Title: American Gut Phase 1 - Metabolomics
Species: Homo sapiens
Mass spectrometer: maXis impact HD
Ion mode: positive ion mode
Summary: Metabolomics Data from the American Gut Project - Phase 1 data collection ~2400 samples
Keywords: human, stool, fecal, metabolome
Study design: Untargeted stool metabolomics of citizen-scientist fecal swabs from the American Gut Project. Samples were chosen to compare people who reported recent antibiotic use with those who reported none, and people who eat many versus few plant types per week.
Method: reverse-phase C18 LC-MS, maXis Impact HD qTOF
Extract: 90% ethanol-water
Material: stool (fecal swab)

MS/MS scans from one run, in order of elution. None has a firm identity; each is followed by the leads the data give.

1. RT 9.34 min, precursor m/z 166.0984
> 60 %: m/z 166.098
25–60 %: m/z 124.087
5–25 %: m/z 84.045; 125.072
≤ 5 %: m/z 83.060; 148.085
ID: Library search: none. Tentative formulas, best first: C8H12N3O+, score 0.13. Losses from the precursor: C2H2O to 124.087. Low-mass fragments fit 84.045 C4H6NO+, 83.060 C4H7N2+.

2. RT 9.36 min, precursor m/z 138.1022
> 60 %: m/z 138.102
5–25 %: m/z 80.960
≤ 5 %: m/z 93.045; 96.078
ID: Ion C7H12N3+, likely [M+H]+ of C7H11N3; structure open.

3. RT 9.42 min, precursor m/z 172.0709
> 60 %: m/z 130.061 [C4H8N3O2+ (C2H2O lost)]
25–60 %: m/z 172.072 [C6H10N3O3+ (precursor)]
5–25 %: m/z 85.077; 100.066; 131.062; 153.131
ID: Ion C6H10N3O3+, likely [M+H]+ of C6H9N3O3; structure open. This scan alone may not settle the call. Confidence 0.83.

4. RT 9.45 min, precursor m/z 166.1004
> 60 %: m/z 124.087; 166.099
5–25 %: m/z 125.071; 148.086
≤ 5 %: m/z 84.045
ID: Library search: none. Formula: undetermined.

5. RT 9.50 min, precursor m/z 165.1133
> 60 %: m/z 124.088 [C6H10N3+ (C2H3N lost)]; 165.112 [C8H13N4+ (precursor)]
5–25 %: m/z 148.089
ID: Ion formula C8H13N4+; adduct and structure open. This scan alone may not settle the call. Confidence 0.96.

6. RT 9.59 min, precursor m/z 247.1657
> 60 %: m/z 124.087 [C6H10N3+ (C6H9N3 lost)]
5–25 %: m/z 80.947; 125.092; 247.166 [C12H19N6+ (precursor)]
≤ 5 %: m/z 148.088; 206.138
ID: Ion formula C12H19N6+; adduct and structure open. This scan alone may not settle the call. Confidence 0.96.

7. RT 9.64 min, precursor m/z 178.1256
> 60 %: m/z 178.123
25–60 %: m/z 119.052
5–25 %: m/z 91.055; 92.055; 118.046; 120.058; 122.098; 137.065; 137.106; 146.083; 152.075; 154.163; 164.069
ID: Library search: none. Formula: undetermined. Losses from the precursor: C3H9N to 119.052.

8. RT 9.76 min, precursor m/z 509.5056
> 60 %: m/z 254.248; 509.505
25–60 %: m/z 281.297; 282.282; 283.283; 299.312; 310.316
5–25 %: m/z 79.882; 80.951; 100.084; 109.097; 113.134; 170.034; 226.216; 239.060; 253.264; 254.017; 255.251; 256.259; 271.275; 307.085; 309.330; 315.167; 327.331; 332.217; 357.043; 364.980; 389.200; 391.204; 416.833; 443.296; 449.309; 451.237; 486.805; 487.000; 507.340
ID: Best ion formula, uncertain: C32H65N2O2+. This scan alone may not settle the call.

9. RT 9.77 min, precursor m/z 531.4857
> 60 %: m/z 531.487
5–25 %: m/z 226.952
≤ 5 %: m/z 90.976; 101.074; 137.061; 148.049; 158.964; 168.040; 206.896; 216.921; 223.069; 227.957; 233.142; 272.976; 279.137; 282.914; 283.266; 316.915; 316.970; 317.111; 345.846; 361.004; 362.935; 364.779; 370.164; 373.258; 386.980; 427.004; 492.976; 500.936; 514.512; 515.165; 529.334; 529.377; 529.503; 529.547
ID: Best ion formula, uncertain: C32H64N2NaO2+. Another ion of the same compound would help confirm this.

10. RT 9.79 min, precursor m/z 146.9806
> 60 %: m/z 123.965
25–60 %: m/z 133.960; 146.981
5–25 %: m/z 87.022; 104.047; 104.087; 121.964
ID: Likely inorganic or metal-containing ion. Confidence 0.80.

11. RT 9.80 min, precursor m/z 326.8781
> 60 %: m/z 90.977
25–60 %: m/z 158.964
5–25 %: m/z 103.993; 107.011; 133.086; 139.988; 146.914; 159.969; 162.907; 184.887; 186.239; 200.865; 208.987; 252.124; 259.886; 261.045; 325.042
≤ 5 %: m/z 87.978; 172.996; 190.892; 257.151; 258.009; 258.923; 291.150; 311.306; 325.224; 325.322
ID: Reads as salt cluster ion (C2H6O6Cl2Na4K+). This scan alone may not settle the call. Confidence 0.84.

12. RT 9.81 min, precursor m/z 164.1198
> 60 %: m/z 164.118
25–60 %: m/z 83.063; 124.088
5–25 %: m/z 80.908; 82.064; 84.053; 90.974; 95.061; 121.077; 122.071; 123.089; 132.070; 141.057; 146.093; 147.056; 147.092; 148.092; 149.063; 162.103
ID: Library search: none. Formula: undetermined. Losses from the precursor: NH3 to 147.092.

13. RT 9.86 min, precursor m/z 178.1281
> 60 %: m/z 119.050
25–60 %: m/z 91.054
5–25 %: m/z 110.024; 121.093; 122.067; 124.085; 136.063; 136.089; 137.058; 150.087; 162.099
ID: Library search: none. Formula: undetermined.

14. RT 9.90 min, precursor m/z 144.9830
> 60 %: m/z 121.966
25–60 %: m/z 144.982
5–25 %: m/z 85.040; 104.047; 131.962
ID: Likely inorganic or metal-containing ion. Confidence 0.80.

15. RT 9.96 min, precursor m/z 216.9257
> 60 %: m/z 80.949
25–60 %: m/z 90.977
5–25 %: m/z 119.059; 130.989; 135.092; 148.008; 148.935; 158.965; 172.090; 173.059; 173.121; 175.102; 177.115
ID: Reads as salt cluster ion (C2O2ClF3Na3+). Confidence 0.97.

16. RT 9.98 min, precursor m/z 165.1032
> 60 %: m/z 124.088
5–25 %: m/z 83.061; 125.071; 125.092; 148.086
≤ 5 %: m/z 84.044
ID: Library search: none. Tentative formulas, best first: C9H13N2O+, score 0.17. Low-mass fragments fit 83.061 C4H7N2+.
